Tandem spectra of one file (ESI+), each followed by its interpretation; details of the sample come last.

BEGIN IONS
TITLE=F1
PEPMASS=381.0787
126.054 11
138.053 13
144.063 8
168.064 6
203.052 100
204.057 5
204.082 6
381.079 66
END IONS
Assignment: Composition C15H18NaO10+; not identified further. A better scan would help confirm this. RT 16 s.
Peaks:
- 203.052 C6H12NaO6+ loss of C9H6O4
- 381.079 C15H18NaO10+ (precursor)

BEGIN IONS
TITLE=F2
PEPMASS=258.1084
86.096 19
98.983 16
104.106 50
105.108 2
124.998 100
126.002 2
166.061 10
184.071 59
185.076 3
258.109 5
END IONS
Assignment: Tentative composition C8H21NO6P+. A better scan would help confirm this. Some main peaks are unassigned, so the spectrum may be mixed. RT 16 s.

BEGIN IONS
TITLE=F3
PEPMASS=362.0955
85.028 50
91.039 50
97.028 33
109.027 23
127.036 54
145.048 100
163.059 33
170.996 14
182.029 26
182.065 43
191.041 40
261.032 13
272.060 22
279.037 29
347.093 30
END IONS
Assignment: Tentative composition C14H17N3NaO7+. This ion alone may not settle the call. RT 22 s.
Peaks:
- 85.028 C4H5O2+
- 91.039 C3H7O3+
- 97.028 C5H5O2+
- 109.027 C4H3N3O+•
- 163.059 C6H11O5+ loss of C8H6N3NaO2
- 182.029 C4H8NO7+ loss of C10H9N2Na
- 182.065 C5H12NO6+ loss of C9H5N2NaO

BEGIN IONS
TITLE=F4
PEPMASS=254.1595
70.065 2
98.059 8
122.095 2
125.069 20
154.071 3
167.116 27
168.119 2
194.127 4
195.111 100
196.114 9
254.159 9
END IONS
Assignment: Tentatively Verpacamide A, NC(N)=NCCCC1NC(=O)C2CCCN2C1=O or a related isomer (C11H19N5O2, [M+H]+). Likely class: Carboxylic acids and derivatives. RT 24 s.
Candidates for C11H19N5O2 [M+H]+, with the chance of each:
- Verpacamide A, NC(N)=NCCCC1NC(=O)C2CCCN2C1=O (0.68)
- something else (0.32)
Peaks:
- 98.059 C5H8NO+ loss of C6H12N4O
- 167.116 C7H13N5+•
- 195.111 C8H13N5O+•
- 254.159 C11H20N5O2+ (precursor)

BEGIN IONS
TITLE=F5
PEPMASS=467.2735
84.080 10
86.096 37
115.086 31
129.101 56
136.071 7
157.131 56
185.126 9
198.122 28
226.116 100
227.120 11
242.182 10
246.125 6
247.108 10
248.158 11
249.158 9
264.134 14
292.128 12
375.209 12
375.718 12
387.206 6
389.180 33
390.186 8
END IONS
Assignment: By mass alone: 115.086 C5H11N2O+, 86.096 C5H12N+. Often a marker: 86.096 (leucine or isoleucine immonium); isomers are possible. No confident formula. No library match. RT 219 s.

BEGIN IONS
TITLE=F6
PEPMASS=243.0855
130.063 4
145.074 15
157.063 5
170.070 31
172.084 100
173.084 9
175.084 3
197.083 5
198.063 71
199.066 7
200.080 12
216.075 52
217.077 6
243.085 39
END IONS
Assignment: Tentative composition C11H15O6+. The call may need more than this one scan. Some main peaks are unassigned, so the spectrum may be mixed. RT 239 s.

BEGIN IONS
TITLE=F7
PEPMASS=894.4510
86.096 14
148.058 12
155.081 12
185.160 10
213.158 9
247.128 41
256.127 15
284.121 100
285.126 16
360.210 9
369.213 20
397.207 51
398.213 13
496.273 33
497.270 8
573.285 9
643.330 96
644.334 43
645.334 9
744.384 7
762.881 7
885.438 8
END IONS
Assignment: By mass alone: 86.096 C5H12N+. No confident formula. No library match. RT 241 s.

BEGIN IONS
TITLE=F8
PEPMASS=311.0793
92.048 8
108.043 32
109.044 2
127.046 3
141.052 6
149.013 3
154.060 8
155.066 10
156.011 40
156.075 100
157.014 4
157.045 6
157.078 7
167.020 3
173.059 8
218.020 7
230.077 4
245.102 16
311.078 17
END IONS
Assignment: Likely Sulfadimethoxine, COc1cc(NS(=O)(=O)c2ccc(N)cc2)nc(OC)n1 (C12H14N4O4S, [M+H]+). RT 260 s.

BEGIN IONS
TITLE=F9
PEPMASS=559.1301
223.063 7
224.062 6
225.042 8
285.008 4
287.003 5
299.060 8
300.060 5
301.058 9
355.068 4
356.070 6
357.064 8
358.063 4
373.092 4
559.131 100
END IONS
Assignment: Likely siloxane background ion. A better scan would help confirm this. RT 536 s.

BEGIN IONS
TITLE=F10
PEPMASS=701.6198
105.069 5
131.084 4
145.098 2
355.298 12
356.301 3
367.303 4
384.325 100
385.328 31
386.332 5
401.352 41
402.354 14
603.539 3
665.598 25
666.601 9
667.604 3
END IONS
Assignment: Tentative composition C44H81N2O4+. Likely class: Fatty Acyls. RT 575 s.
Candidates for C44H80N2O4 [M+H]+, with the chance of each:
- CCCCCCC(O)CCCCCCCCCCC(=O)NCc1cccc(CNC(=O)CCCCCCCCCCC(O)CCCCCC)c1 (0.28)
- CCCCCCC(O)CCCCCCCCCCC(=O)NCc1ccc(CNC(=O)CCCCCCCCCCC(O)CCCCCC)cc1 (0.17)
- CCCCCCCC(O)CCCCCCCCCC(=O)NCc1cccc(CNC(=O)CCCCCCCCCC(O)CCCCCCC)c1 (0.03)
- something else (0.52)
Peaks:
- 105.069 C8H9+
- 384.325 C26H42NO+
- 401.352 C26H45N2O+
- 665.598 C44H77N2O2+ loss of 2 H2O

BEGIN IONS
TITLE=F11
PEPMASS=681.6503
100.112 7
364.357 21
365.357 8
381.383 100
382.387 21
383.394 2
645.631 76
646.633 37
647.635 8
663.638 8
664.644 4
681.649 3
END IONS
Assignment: Tentatively CCCCCCC(O)CCCCCCCCCCC(=O)NCCCCCCNC(=O)CCCCCCCCCCC(O)CCCCCC or a related isomer (C42H84N2O4, [M+H]+). Likely class: Fatty Acyls. RT 578 s.
Candidates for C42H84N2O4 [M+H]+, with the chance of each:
- CCCCCCC(O)CCCCCCCCCCC(=O)NCCCCCCNC(=O)CCCCCCCCCCC(O)CCCCCC (0.51)
- CCCCCCCCC(O)CCCCCCCCC(=O)NCCCCCCNC(=O)CCCCCCCCC(O)CCCCCCCC (0.04)
- something else (0.45)
Peaks:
- 100.112 C6H14N+
- 364.357 C24H46NO+
- 381.383 C24H49N2O+
- 645.631 C42H81N2O2+ loss of 2 H2O
- 663.638 C42H83N2O3+ loss of H2O
- 681.649 C42H85N2O4+ (precursor)

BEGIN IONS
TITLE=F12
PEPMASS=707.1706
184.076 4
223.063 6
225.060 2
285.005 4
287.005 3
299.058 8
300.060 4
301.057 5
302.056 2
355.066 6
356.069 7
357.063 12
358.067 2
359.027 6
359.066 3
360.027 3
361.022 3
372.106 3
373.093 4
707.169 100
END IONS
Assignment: Likely siloxane background ion. A better scan would help confirm this. RT 599 s.

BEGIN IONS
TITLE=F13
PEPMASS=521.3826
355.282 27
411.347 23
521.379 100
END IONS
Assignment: C29H54NaO6+; most likely C29H54O6 as [M+Na]+. No structure assigned. Likely class: Glycerolipids. A better scan would help confirm this. RT 648 s.
Peaks:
- 411.347 C25H47O4+ loss of C4H7NaO2
- 521.379 C29H54NaO6+ (precursor)

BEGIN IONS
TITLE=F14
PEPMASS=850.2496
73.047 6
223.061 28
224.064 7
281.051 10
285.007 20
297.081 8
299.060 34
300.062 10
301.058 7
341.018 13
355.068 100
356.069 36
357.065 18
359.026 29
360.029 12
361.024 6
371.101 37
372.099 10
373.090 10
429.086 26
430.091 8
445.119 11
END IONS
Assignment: Likely siloxane background ion. RT 656 s.

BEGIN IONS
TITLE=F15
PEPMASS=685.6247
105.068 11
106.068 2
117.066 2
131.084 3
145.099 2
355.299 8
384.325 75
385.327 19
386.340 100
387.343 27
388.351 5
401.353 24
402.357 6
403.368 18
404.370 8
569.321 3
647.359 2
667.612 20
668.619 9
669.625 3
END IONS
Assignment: Tentative composition C44H81N2O3+. RT 664 s.
Candidates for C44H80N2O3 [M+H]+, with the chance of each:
- CCCCCCCCCCCCCCCCCC(=O)NCc1cccc(CNC(=O)CCCCCCCCCCC(O)CCCCCC)c1 (0.26)
- something else (0.74)
Peaks:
- 355.299 C25H39O+
- 384.325 C26H42NO+
- 386.340 C26H44NO+
- 401.353 C26H45N2O+
- 403.368 C26H47N2O+
- 667.612 C44H79N2O2+ loss of H2O

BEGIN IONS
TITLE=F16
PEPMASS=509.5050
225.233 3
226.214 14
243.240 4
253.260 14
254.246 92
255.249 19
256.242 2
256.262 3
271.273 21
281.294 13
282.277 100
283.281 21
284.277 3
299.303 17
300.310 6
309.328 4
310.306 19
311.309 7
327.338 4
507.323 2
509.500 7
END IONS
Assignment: Composition C32H65N2O2+; not identified further. A better scan would help confirm this. RT 669 s.

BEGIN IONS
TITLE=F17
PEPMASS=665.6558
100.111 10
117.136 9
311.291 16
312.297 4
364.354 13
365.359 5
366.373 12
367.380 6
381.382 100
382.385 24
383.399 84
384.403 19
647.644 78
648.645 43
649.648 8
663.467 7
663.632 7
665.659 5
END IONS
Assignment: Precursor loses H2O to 647.644. Tentative formulas, best first: C42H85N2O3+ (49% of fragment height). The first would be C42H84N2O3 as [M+H]+. Assuming C42H85N2O3+: peaks explained: 647.644 C42H83N2O2+, 383.399 C24H51N2O+, 381.382 C24H49N2O+, 366.373 C24H48NO+, 100.111 C6H14N+. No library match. RT 679 s.

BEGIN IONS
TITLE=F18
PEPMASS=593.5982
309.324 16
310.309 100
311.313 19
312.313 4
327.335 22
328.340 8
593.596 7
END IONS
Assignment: [M+H]+ of C38H76N2O2; probably CCCCCCCCCCCCCCCCCC(=O)NCCNC(=O)CCCCCCCCCCCCCCCCC or a near isomer. Likely class: Fatty Acyls. RT 713 s.
Candidates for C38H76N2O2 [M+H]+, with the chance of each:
- CCCCCCCCCCCCCCCCCC(=O)NCCNC(=O)CCCCCCCCCCCCCCCCC (0.75)
- something else (0.25)
Peaks:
- 309.324 C20H41N2+
- 310.309 C20H40NO+
- 327.335 C20H43N2O+
- 593.596 C38H77N2O2+ (precursor)

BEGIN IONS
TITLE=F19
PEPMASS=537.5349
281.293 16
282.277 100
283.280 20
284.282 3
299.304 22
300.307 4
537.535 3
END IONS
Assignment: Tentatively N-[2-(hexadecanoylamino)ethyl]hexadecanamide, CCCCCCCCCCCCCCCC(=O)NCCNC(=O)CCCCCCCCCCCCCCC or a related isomer (C34H68N2O2, [M+H]+). Likely class: Fatty Acyls. RT 718 s.
Candidates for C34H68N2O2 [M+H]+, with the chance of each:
- N-[2-(hexadecanoylamino)ethyl]hexadecanamide, CCCCCCCCCCCCCCCC(=O)NCCNC(=O)CCCCCCCCCCCCCCC (0.68)
- something else (0.32)
Peaks:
- 282.277 C18H36NO+
- 299.304 C18H39N2O+
- 537.535 C34H69N2O2+ (precursor)

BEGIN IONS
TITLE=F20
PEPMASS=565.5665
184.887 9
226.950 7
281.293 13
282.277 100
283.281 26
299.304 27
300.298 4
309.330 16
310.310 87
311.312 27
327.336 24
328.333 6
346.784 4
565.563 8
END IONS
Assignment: Tentative composition C36H73N2O2+. The call may need more than this one scan. RT 788 s.

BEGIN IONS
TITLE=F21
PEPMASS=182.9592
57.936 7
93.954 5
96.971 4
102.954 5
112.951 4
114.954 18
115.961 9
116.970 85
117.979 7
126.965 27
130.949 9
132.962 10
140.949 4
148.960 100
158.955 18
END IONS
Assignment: Likely inorganic or metal-containing ion. RT 792 s.

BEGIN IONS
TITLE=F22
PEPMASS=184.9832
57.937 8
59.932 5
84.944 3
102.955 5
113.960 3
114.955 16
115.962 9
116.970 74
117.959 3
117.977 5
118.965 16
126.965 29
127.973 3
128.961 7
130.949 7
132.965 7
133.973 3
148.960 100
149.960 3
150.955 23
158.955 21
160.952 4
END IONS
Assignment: Likely inorganic or metal-containing ion. RT 793 s.

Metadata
Source given for the study: food metagenome
Acquired on: maXis
This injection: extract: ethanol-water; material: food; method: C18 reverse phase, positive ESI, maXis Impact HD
Title: GFOP - Food - Plate1-26;28
Tags: Food, Global FoodOmics, GFOP, Beverage
MassIVE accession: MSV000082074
